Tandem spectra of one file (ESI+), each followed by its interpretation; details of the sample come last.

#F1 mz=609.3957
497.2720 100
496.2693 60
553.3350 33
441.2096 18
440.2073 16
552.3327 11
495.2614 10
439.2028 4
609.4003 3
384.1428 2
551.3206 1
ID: Ion formula probably C38H56O4P+. What was isolated is the M+2 isotope of that ion. RT = 21.0 min

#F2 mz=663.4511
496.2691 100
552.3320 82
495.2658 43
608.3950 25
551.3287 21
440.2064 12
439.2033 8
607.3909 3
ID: Likely Tris(2,4-di-tert-butylphenyl)phosphate, CC(C)(C)c1ccc(OP(=O)(Oc2ccc(C(C)(C)C)cc2C(C)(C)C)Oc2ccc(C(C)(C)C)cc2C(C)(C)C)c(C(C)(C)C)c1 (C42H63O4P, [M+H]+). RT = 21.0 min

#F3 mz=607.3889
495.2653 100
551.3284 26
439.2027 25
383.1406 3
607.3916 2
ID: Ion C38H56O4P+, likely [M+H]+ of C38H55O4P; structure open. Class: Organic phosphoric acids and derivatives. RT = 21.0 min.
Ranked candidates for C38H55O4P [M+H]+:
  0.16 CC(C)(C)c1ccc(OP(=O)(Oc2ccc(C(C)(C)C)cc2C(C)(C)C)Oc2ccc(C(C)(C)C)cc2C(C)(C)C)cc1 (in silico)
  0.04 (2-tert-butylphenyl) bis(2,4-ditert-butylphenyl) phosphate, CC(C)(C)c1ccc(OP(=O)(Oc2ccccc2C(C)(C)C)Oc2ccc(C(C)(C)C)cc2C(C)(C)C)c(C(C)(C)C)c1
  0.80 something else
Peak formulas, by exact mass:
  m/z 439.2027 C26H32O4P+
  m/z 495.2653 C30H40O4P+
  m/z 551.3284 C34H48O4P+ (C4H8 lost)
  m/z 607.3916 precursor

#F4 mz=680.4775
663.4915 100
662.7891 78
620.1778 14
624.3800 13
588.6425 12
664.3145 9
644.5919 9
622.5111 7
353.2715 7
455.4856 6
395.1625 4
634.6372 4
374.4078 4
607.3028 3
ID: Ion formula probably C42H67NO4P+. Another ion of the same compound would help confirm this. Much of the strong signal is not assigned to this ion. RT = 21.1 min

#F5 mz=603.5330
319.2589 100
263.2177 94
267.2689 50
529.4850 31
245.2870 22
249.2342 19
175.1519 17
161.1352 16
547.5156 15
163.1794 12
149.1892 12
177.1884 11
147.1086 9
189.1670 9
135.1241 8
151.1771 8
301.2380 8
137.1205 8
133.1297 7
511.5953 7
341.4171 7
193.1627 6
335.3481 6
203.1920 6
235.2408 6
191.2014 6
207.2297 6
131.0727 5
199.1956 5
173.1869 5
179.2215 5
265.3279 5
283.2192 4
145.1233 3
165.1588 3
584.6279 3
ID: Ion formula probably C39H71O4+. Much of the strong signal is not assigned to this ion. RT = 21.1 min

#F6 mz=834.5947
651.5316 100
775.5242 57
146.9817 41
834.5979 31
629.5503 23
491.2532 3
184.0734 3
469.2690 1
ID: Ion formula probably C46H86NNaO8P+. Class: Glycerophospholipids. RT = 21.2 min.
Peak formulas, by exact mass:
  m/z 146.9817 C2H5NaO4P+
  m/z 629.5503 C41H73O4+
  m/z 775.5242 C43H77NaO8P+ (C3H9N lost)
  m/z 834.5979 precursor

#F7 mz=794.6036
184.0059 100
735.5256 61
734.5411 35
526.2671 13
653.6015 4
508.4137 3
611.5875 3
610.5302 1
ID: Ion formula probably C46H85NO7P+. A better scan would help confirm this. RT = 21.4 min

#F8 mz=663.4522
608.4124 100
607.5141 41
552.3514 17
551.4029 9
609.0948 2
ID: Likely Tris(2,4-di-tert-butylphenyl)phosphate, CC(C)(C)c1ccc(OP(=O)(Oc2ccc(C(C)(C)C)cc2C(C)(C)C)Oc2ccc(C(C)(C)C)cc2C(C)(C)C)c(C(C)(C)C)c1 (C42H63O4P, [M+H]+). Class: Organic phosphoric acids and derivatives. A better scan would help confirm this. RT = 21.4 min.
Ranked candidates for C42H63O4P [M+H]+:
  0.78 Tris(2,4-di-tert-butylphenyl)phosphate, CC(C)(C)c1ccc(OP(=O)(Oc2ccc(C(C)(C)C)cc2C(C)(C)C)Oc2ccc(C(C)(C)C)cc2C(C)(C)C)c(C(C)(C)C)c1
  0.22 something else

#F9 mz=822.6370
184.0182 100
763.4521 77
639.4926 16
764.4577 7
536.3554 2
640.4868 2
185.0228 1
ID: Ion formula probably C48H89NO7P+. A better scan would help confirm this. Much of the strong signal is not assigned to this ion. RT = 21.5 min

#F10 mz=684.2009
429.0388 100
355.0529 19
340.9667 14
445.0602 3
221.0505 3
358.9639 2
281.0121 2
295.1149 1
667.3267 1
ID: Reads as siloxane background ion. A better scan would help confirm this. RT = 21.6 min

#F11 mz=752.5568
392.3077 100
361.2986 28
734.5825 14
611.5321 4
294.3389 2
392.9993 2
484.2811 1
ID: Probably PE O-38:5, C43H78NO7P, as [M+H]+. RT = 21.7 min.
Peak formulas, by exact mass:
  m/z 361.2986 C23H39NO2+•

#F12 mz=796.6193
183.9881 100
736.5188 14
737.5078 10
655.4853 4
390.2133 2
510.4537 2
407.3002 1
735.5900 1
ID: Ion formula probably C46H87NO7P+. RT = 21.7 min

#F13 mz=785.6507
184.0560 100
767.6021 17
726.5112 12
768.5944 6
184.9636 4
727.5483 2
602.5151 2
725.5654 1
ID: Ion formula probably C45H90N2O6P+. A better scan would help confirm this. Much of the strong signal is not assigned to this ion. RT = 21.7 min

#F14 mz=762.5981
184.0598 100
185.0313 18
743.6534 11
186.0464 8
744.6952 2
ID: Ion formula probably C42H85NO8P+. RT = 21.8 min.
Peak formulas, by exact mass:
  m/z 184.0598 C8H10NO4+
  m/z 185.0313 C7H7NO5+•

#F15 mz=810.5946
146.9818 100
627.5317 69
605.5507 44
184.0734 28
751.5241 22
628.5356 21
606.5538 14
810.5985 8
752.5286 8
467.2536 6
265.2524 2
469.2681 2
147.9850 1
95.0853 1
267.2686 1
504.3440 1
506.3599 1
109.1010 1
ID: Ion formula C44H86NNaO8P+; adduct and structure open. A better scan would help confirm this. RT = 21.9 min.
Peak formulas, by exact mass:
  m/z 146.9818 C2H5NaO4P+
  m/z 467.2536 C23H41NaO6P+
  m/z 605.5507 C39H73O4+
  m/z 751.5241 C41H77NaO8P+ (C3H9N lost)
  m/z 810.5985 precursor

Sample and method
Sample origin: Homo sapiens
Preparation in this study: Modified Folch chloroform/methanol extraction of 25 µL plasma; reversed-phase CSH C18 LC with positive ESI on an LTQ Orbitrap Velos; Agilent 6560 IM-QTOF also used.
Extract: modified Folch chloroform/methanol
Method: LC-MS positive mode, Orbitrap Velos, CSH column
Material: plasma
Study: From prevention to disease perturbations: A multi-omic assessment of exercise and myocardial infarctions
